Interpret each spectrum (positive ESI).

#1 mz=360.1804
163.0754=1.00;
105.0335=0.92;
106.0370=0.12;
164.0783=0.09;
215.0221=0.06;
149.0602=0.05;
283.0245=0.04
[M+NH4]+ of C20H22O5; best candidate, uncertain: Di(propylene glycol) dibenzoate, CC(COCC(C)OC(=O)c1ccccc1)OC(=O)c1ccccc1. Confidence 0.63. RT = 0.0 min.
Chance of each structure for C20H22O5 [M+NH4]+: Di(propylene glycol) dibenzoate, CC(COCC(C)OC(=O)c1ccccc1)OC(=O)c1ccccc1: 63%; 2-(2-benzoyloxypropoxy)propyl benzoate, CC(COC(=O)c1ccccc1)OCC(C)OC(=O)c1ccccc1: 14%; 2-(1-benzoyloxypropan-2-yloxy)propyl benzoate, CC(COC(=O)c1ccccc1)OC(C)COC(=O)c1ccccc1: 6%; 3-(3-benzoyloxypropoxy)propyl benzoate, O=C(OCCCOCCCOC(=O)c1ccccc1)c1ccccc1: 4%; none of these: 13%
Peak formulas, by exact mass: 163.0754: C10H11O2+; 149.0602: C9H9O2+; 105.0335: C7H5O+

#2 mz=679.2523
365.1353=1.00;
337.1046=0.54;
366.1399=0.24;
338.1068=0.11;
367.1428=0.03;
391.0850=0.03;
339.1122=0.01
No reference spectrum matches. Tentative formulas, best first: C40H39O10+ (score 0.13, explains 100%). RT = 0.1 min

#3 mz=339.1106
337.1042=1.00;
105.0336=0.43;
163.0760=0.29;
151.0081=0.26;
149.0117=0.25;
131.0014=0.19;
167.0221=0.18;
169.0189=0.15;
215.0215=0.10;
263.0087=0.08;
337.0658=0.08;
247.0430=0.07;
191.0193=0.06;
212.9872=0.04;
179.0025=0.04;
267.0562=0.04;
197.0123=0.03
[M+Na]+ of C18H18O5; best candidate, uncertain: Diethylene glycol dibenzoate, O=C(OCCOCCOC(=O)c1ccccc1)c1ccccc1. What was isolated is the M+2 isotope of that ion. Confidence 0.50. RT = 0.2 min

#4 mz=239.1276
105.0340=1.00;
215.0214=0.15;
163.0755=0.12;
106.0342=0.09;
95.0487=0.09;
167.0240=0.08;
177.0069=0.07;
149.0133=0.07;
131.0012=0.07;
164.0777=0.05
Likely formula C13H18O4 ([M+H]+, ion C13H19O4+). This scan alone may not settle the call. Confidence 0.92. RT = 0.2 min.
Peak formulas, by exact mass: 163.0755: C10H11O2+ loss of C3H8O2; 105.0340: C7H5O+; 95.0487: C6H7O+

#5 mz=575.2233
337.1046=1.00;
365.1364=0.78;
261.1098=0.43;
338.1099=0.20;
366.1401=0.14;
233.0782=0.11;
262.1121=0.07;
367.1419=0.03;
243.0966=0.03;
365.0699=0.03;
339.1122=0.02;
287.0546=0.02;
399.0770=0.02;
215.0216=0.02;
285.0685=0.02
Likely formula C31H36O9 ([M+Na]+, ion C31H36NaO9+). Confidence 0.80. RT = 0.2 min.
Peak formulas, by exact mass: 233.0782: C11H14NaO4+

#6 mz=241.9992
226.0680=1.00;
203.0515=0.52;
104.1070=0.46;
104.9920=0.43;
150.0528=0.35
Likely inorganic or metal-containing ion. This scan alone may not settle the call. Confidence 0.76. RT = 0.2 min

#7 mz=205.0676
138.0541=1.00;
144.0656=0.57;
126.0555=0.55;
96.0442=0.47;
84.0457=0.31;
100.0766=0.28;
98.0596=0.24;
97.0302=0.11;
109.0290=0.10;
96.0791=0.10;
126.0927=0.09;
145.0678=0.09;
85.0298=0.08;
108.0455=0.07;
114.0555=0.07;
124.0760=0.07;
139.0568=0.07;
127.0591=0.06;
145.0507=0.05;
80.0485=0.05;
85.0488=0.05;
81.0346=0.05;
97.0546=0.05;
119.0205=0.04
Ion formula probably C6H14NaO6+. This scan alone may not settle the call. Some main peaks are unassigned, so the spectrum may be mixed. RT = 0.3 min

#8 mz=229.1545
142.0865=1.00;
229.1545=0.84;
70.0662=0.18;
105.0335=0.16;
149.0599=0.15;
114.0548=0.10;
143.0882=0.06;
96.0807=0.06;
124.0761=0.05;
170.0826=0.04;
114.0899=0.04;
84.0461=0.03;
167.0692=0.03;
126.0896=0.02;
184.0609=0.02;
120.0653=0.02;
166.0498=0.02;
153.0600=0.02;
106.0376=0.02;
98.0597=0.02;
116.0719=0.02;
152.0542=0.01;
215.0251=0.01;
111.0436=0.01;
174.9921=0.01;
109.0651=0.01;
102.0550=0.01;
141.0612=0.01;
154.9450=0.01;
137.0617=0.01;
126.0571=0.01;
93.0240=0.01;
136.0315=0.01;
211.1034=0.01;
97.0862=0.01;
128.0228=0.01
[M]+ of C11H21N2O3; best candidate, uncertain: Tmap, CC(C(=O)N1CCCC1C(=O)[O-])[N+](C)(C)C. Confidence 0.65. RT = 0.4 min.
Chance of each structure: Tmap, CC(C(=O)N1CCCC1C(=O)[O-])[N+](C)(C)C as [M]+: 65%; C[N+](C)(C)CCC(=O)N1CCCC1C(=O)O as [M]+ (in silico): 3%; none of these: 32%
Peak formulas, by exact mass: 229.1545: precursor; 142.0865: C7H12NO2+ loss of C4H9NO; 124.0761: C7H10NO+; 114.0548: C5H8NO2+; 105.0335: C7H5O+; 96.0807: C6H10N+; 70.0662: C4H8N+

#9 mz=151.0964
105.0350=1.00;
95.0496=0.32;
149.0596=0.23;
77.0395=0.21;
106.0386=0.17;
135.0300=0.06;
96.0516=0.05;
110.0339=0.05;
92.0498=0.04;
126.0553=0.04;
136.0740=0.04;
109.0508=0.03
Composition C6H15O4+; not identified further. Some main peaks are unassigned, so the spectrum may be mixed. RT = 0.4 min

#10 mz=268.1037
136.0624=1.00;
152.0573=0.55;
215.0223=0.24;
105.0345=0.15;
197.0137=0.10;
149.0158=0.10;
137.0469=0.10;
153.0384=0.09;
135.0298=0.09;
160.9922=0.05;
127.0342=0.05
Likely Adenosine, Nc1ncnc2c1ncn2C1OC(CO)C(O)C1O or a close isomer (C10H13N5O4, [M+H]+). Confidence 0.79. RT = 0.4 min.
Chance of each structure for C10H13N5O4 [M+H]+: Adenosine, Nc1ncnc2c1ncn2C1OC(CO)C(O)C1O: 39%; none of these: 61%
Peak formulas, by exact mass: 152.0573: C5H6N5O+; 137.0469: C5H5N4O+; 136.0624: C5H6N5+; 135.0298: C5H3N4O+; 105.0345: C7H5O+

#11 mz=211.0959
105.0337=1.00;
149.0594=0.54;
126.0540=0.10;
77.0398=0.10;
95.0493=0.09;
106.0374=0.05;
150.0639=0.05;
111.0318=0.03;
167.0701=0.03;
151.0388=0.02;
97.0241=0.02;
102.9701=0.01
Likely 2-(2-Hydroxyethoxy)ethyl benzoate, O=C(OCCOCCO)c1ccccc1 (C11H14O4, [M+H]+). Likely class: Benzene and substituted derivatives. Confidence 0.74. RT = 0.4 min.
Chance of each structure for C11H14O4 [M+H]+: 2-(2-Hydroxyethoxy)ethyl benzoate, O=C(OCCOCCO)c1ccccc1: 74%; none of these: 26%
Peak formulas, by exact mass: 149.0594: C9H9O2+ loss of C2H6O2; 105.0337: C7H5O+ benzoyl; 95.0493: C6H7O+; 77.0398: C6H5+ phenyl

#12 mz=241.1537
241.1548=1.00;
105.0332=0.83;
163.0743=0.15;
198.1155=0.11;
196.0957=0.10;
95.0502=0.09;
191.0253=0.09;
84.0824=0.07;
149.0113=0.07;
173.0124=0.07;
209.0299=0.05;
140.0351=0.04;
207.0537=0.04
Ion formula probably C12H21N2O3+. Confidence 0.77. RT = 0.4 min.
Peak formulas, by exact mass: 241.1548: precursor; 196.0957: C10H14NO3+ loss of C2H7N; 163.0743: C10H11O2+ loss of C2H10N2O; 140.0351: C6H6NO3+; 105.0332: C7H5O+; 95.0502: C6H7O+; 84.0824: C5H10N+

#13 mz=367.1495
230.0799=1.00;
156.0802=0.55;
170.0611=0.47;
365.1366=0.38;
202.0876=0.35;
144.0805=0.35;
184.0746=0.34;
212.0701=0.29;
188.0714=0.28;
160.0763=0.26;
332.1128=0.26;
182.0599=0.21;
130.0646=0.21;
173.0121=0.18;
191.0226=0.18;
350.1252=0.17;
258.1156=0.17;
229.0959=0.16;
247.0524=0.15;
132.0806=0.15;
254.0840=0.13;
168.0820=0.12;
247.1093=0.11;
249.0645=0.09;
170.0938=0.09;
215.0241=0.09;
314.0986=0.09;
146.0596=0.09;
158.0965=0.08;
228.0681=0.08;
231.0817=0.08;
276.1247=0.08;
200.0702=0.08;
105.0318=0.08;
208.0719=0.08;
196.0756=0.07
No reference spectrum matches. Tentative formulas, best first: C17H23N2O7+ (score 0.48, explains 96%). Neutral losses: NH3 to 350.1252, H2O + NH3 to 332.1128. RT = 0.5 min

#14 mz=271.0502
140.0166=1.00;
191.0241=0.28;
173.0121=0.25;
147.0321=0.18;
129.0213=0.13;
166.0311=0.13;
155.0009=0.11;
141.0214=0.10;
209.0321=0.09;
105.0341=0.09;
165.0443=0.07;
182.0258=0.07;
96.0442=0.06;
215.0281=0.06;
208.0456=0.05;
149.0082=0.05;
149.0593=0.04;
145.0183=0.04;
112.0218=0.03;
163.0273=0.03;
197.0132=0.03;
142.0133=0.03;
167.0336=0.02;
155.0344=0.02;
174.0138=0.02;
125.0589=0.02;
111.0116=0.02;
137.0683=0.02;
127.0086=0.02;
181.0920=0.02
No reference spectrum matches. Tentative formulas, best first: C9H11N4O4S+ (score 0.55, explains 93%). The first would be C9H10N4O4S as [M+H]+. If C9H11N4O4S+: assigned ions: 191.0241 C4H7N4O3S+, 173.0121 C4H5N4O2S+, 155.0009 C4H3N4OS+, 140.0166 C6H6NOS+, 105.0341 C7H5O+, 96.0442 C5H6NO+. RT = 0.5 min

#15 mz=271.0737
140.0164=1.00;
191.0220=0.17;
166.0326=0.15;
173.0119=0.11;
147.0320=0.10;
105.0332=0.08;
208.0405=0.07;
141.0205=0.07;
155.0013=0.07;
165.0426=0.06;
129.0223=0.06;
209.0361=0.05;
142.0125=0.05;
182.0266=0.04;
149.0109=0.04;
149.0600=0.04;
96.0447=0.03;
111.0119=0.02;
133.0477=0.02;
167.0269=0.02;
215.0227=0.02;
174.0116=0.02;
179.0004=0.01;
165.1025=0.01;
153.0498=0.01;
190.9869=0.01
[M+H]+ of C11H14N2O4S; best candidate, uncertain: 3-(Cystein-S-yl)paracetamol, CC(=O)Nc1ccc(O)c(SCC(N)C(=O)O)c1. This scan alone may not settle the call. Confidence 0.60. RT = 0.5 min.
Chance of each structure for C11H14N2O4S [M+H]+: 3-(Cystein-S-yl)paracetamol, CC(=O)Nc1ccc(O)c(SCC(N)C(=O)O)c1: 60%; none of these: 40%
Peak formulas, by exact mass: 209.0361: C9H9N2O2S+ loss of C2H6O2; 166.0326: C8H8NOS+; 142.0125: C5H4NO4+; 140.0164: C6H6NOS+; 105.0332: C7H5O+

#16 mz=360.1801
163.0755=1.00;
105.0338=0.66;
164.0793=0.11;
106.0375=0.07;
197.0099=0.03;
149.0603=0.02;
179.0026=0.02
[M+NH4]+ of C20H22O5; best candidate, uncertain: Di(propylene glycol) dibenzoate, CC(COCC(C)OC(=O)c1ccccc1)OC(=O)c1ccccc1. Confidence 0.63. RT = 0.6 min.
Chance of each structure for C20H22O5 [M+NH4]+: Di(propylene glycol) dibenzoate, CC(COCC(C)OC(=O)c1ccccc1)OC(=O)c1ccccc1: 63%; 2-(2-benzoyloxypropoxy)propyl benzoate, CC(COC(=O)c1ccccc1)OCC(C)OC(=O)c1ccccc1: 14%; 2-(1-benzoyloxypropan-2-yloxy)propyl benzoate, CC(COC(=O)c1ccccc1)OC(C)COC(=O)c1ccccc1: 6%; 3-(3-benzoyloxypropoxy)propyl benzoate, O=C(OCCCOCCCOC(=O)c1ccccc1)c1ccccc1: 4%; none of these: 13%
Peak formulas, by exact mass: 163.0755: C10H11O2+; 105.0338: C7H5O+

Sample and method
Species: Homo sapiens
MS platform: maXis
Preparation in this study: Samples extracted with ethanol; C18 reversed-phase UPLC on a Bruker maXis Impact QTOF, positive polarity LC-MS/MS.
Clinical group: healthy late preterm infant
Material: feces
Method: C18 RP-UPLC maXis Impact positive mode
